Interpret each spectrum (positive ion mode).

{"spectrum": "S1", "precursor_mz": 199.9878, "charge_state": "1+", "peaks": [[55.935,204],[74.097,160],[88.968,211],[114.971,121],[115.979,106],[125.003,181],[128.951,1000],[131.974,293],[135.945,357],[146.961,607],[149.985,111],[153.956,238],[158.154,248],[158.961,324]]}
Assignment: Likely inorganic or metal-containing ion. (p = 0.80). It comes off at 5.1 min.

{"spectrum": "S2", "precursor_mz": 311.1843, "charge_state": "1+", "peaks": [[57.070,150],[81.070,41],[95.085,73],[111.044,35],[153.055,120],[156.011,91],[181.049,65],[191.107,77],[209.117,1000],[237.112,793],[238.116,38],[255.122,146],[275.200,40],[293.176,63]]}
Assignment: Likely formula C17H26O5 ([M+H]+, ion C17H27O5+). (p = 0.87). It comes off at 5.2 min.
Fragment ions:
  m/z 57.070 C4H9+
  m/z 81.070 C6H9+
  m/z 95.085 C7H11+
  m/z 153.055 C8H9O3+
  m/z 181.049 C9H9O4+
  m/z 191.107 C12H15O2+
  m/z 209.117 C12H17O3+
  m/z 237.112 C13H17O4+ (C4H10O lost)
  m/z 255.122 C13H19O5+ (C4H8 lost)
  m/z 293.176 C17H25O4+ (H2O lost)

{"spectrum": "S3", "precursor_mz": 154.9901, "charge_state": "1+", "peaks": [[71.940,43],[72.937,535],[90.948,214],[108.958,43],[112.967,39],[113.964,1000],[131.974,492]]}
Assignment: Likely inorganic or metal-containing ion. (p = 0.80). It comes off at 5.1 min.

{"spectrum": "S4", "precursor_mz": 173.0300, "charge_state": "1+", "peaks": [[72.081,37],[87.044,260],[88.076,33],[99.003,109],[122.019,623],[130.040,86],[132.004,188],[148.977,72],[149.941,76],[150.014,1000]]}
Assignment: No confident formula. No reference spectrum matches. It comes off at 5.1 min.

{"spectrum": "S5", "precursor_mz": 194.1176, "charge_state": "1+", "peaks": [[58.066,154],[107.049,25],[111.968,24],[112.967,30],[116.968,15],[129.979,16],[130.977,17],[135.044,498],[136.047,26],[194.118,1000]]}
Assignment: [M]+ of C11H16NO2; a weak lead is (4-carboxyphenyl)methyl-trimethylazanium, C[N+](C)(C)Cc1ccc(C(=O)O)cc1 or something close to it. (p = 0.52). It comes off at 5.2 min.
Fragment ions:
  m/z 58.066 C3H8N+
  m/z 107.049 C7H7O+ (C4H9NO lost)
  m/z 135.044 C8H7O2+ (C3H9N lost)
  m/z 194.118 precursor
Chance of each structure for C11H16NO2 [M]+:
  35% (4-carboxyphenyl)methyl-trimethylazanium, C[N+](C)(C)Cc1ccc(C(=O)O)cc1
  6% (3-carboxyphenyl)methyl-trimethylazanium, C[N+](C)(C)Cc1cccc(C(=O)O)c1
  59% none of these

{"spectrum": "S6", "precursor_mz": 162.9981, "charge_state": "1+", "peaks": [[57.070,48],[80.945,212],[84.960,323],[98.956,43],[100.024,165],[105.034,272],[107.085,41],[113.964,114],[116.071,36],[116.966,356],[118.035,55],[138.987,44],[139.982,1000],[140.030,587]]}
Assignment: Likely inorganic or metal-containing ion. (p = 0.80). It comes off at 5.1 min.

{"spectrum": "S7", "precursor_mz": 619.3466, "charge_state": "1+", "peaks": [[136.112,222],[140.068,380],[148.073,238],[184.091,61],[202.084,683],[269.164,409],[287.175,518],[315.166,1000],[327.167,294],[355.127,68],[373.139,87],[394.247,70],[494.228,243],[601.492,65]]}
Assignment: [M+Na]+ of C33H48N4O6, probably Stercobilinogen, CCC1C(=O)NC(Cc2[nH]c(Cc3[nH]c(CC4NC(=O)C(C)C4CC)c(C)c3CCC(=O)O)c(CCC(=O)O)c2C)C1C. This scan alone may not settle the call. (p = 0.72). It comes off at 5.2 min.
Fragment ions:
  m/z 136.112 C9H14N+
  m/z 140.068 C5H11NNaO2+
  m/z 148.073 C7H11NNaO+
  m/z 202.084 C10H13NNaO2+
  m/z 269.164 C17H21N2O+
  m/z 287.175 C17H23N2O2+
  m/z 315.166 C13H23N4O5+
  m/z 355.127 C17H20N2NaO5+
Chance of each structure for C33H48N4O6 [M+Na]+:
  72% Stercobilinogen, CCC1C(=O)NC(Cc2[nH]c(Cc3[nH]c(CC4NC(=O)C(C)C4CC)c(C)c3CCC(=O)O)c(CCC(=O)O)c2C)C1C
  28% none of these

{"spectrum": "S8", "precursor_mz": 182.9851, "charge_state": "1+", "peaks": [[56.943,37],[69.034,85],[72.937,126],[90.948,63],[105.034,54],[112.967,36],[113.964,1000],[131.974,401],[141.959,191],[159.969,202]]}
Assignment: Likely inorganic or metal-containing ion. (p = 0.80). It comes off at 5.2 min.

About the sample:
Organism: Mus musculus
Instrument: Q Exactive
Preparation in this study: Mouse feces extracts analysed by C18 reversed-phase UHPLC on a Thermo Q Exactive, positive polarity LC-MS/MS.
Genotype: wild type
Medium: high-fat diet
Material: feces
Project: SEED - Fpr1
MassIVE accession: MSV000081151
